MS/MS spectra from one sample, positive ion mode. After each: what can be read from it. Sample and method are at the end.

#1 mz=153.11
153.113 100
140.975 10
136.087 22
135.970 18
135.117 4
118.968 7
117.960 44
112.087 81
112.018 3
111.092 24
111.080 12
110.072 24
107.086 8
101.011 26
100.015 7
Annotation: Formula: undetermined. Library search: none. RT 8.3 min.

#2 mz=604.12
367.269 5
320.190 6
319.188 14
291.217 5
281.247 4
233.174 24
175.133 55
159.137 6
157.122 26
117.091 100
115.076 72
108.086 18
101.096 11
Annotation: Fragments with one fitting formula: 159.137 C9H19O2+, 157.122 C9H17O2+, 117.091 C6H13O2+, 115.076 C6H11O2+, 101.096 C6H13O+. Formula: undetermined. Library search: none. RT 8.3 min.

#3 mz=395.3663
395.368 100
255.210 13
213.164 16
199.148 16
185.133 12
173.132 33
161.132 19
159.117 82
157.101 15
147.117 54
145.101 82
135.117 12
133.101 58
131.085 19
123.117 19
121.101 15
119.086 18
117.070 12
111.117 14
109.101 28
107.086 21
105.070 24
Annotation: Fragments with one fitting formula: 173.132 C13H17+, 161.132 C12H17+, 159.117 C12H15+, 157.101 C12H13+, 147.117 C11H15+, 145.101 C11H13+, 135.117 C10H15+, 133.101 C10H13+, 131.085 C10H11+, 123.117 C9H15+, 119.086 C9H11+, 117.070 C9H9+, 111.117 C8H15+, 109.101 C8H13+, 107.086 C8H11+, 105.070 C8H9+. Formula: undetermined. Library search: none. RT 8.4 min.

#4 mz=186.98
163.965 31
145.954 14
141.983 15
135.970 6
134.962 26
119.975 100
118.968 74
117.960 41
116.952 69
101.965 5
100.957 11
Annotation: Reads as inorganic or metal-containing ion. RT 8.4 min.

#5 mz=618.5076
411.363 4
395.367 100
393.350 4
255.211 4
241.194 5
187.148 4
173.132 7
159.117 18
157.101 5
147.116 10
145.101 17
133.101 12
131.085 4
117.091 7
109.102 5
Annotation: Fragments with one fitting formula: 173.132 C13H17+, 159.117 C12H15+, 147.116 C11H15+, 145.101 C11H13+, 133.101 C10H13+, 117.091 C6H13O2+. Formula: undetermined. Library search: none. RT 8.4 min.

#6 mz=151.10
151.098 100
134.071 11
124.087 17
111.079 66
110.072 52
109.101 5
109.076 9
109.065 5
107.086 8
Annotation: Fragments with one fitting formula: 110.072 C5H8N3+, 109.101 C8H13+, 109.065 C7H9O+, 107.086 C8H11+. Formula: undetermined. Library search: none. RT 8.4 min.

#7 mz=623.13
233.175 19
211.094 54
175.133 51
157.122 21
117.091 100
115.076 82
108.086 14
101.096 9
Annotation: Fragments with one fitting formula: 157.122 C9H17O2+, 117.091 C6H13O2+, 115.076 C6H11O2+, 101.096 C6H13O+. Formula: undetermined. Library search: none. RT 8.4 min.

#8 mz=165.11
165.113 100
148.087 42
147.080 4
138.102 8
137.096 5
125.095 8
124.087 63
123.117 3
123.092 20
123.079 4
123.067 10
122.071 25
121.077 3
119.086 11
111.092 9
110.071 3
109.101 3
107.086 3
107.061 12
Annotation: Fragments with one fitting formula: 111.092 C6H11N2+. Formula: undetermined. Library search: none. RT 8.4 min.

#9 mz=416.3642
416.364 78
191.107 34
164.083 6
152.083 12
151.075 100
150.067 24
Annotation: Formula: undetermined. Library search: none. RT 8.4 min.

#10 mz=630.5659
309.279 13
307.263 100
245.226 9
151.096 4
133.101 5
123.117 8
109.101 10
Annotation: Fragments with one fitting formula: 133.101 C10H13+, 123.117 C9H15+, 109.101 C8H13+. Formula: undetermined. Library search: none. RT 8.4 min.

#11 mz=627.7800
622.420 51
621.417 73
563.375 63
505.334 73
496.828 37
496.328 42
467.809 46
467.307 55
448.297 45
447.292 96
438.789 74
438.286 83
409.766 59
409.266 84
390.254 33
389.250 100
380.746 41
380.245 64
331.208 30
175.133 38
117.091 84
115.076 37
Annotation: Fragments with one fitting formula: 117.091 C6H13O2+, 115.076 C6H11O2+. Formula: undetermined. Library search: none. RT 8.5 min.

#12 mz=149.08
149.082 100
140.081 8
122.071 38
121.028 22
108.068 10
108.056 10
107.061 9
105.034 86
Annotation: Formula: undetermined. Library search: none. RT 8.5 min.

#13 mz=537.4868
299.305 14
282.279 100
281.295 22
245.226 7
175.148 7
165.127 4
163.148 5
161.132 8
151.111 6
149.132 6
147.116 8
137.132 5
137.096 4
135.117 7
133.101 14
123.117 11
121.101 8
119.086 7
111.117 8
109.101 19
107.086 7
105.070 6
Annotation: Fragments with one fitting formula: 161.132 C12H17+, 151.111 C10H15O+, 149.132 C11H17+, 147.116 C11H15+, 135.117 C10H15+, 133.101 C10H13+, 123.117 C9H15+, 119.086 C9H11+, 111.117 C8H15+, 109.101 C8H13+, 107.086 C8H11+, 105.070 C8H9+. Formula: undetermined. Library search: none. RT 8.5 min.

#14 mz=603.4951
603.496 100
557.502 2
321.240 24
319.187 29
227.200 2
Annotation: Formula: undetermined. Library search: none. RT 8.5 min.

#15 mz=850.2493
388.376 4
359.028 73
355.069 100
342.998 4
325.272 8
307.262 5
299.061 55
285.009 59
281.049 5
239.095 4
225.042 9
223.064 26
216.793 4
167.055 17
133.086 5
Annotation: Reads as siloxane background ion. RT 8.5 min.

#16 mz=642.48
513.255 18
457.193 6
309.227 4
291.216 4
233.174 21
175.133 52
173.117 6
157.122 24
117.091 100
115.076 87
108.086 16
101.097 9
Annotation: Fragments with one fitting formula: 173.117 C9H17O3+, 157.122 C9H17O2+, 117.091 C6H13O2+, 115.076 C6H11O2+, 101.097 C6H13O+. Formula: undetermined. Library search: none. RT 8.6 min.

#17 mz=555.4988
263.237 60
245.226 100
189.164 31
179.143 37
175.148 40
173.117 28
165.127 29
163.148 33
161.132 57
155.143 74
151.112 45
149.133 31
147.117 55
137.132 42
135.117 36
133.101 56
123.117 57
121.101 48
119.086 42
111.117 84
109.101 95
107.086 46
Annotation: Fragments with one fitting formula: 173.117 C9H17O3+, 165.127 C11H17O+, 163.148 C12H19+, 161.132 C12H17+, 155.143 C10H19O+, 151.112 C10H15O+, 149.133 C11H17+, 147.117 C11H15+, 137.132 C10H17+, 135.117 C10H15+, 133.101 C10H13+, 123.117 C9H15+, 119.086 C9H11+, 111.117 C8H15+, 109.101 C8H13+, 107.086 C8H11+. Formula: undetermined. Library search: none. RT 8.6 min.

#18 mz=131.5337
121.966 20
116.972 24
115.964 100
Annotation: Reads as inorganic or metal-containing ion. RT 8.6 min.

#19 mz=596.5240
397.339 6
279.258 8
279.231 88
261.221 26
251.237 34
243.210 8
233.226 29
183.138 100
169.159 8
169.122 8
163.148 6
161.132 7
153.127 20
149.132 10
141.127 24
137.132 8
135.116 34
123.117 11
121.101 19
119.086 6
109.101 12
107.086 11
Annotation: Fragments with one fitting formula: 169.159 C11H21O+, 163.148 C12H19+, 161.132 C12H17+, 153.127 C10H17O+, 149.132 C11H17+, 141.127 C9H17O+, 137.132 C10H17+, 135.116 C10H15+, 123.117 C9H15+, 119.086 C9H11+, 109.101 C8H13+, 107.086 C8H11+. Formula: undetermined. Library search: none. RT 8.6 min.

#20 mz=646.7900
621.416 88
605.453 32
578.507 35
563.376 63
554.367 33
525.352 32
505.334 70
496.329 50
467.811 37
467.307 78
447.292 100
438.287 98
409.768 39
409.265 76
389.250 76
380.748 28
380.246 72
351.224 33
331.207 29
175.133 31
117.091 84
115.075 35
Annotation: Fragments with one fitting formula: 117.091 C6H13O2+, 115.075 C6H11O2+. Formula: undetermined. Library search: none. RT 8.6 min.

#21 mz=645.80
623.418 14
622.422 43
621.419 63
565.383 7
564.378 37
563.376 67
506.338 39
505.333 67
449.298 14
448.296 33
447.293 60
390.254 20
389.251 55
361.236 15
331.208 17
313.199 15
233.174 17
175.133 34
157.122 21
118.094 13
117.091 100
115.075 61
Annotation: Fragments with one fitting formula: 157.122 C9H17O2+, 117.091 C6H13O2+, 115.075 C6H11O2+. Formula: undetermined. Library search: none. RT 8.6 min.

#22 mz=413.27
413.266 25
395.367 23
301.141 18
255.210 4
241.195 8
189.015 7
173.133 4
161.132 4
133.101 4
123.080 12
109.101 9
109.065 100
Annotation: Fragments with one fitting formula: 123.080 C8H11O+, 109.101 C8H13+, 109.065 C7H9O+. Formula: undetermined. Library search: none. RT 8.6 min.

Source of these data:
Organisms in the study include: Homo sapiens, Felis catus
MS platform: qExactive
Preparation in this study: Swabs extracted 2 h in 70% methanol, dried, redissolved in methanol; Vanquish UHPLC C18 Kinetex column, water/acetonitrile with 0.1% formic acid gradient, QExactive positive mode data-dependent MS/MS.
Run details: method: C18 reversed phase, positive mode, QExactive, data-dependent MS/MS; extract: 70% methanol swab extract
Project: Fermentation Festival Samples GNPS
Repository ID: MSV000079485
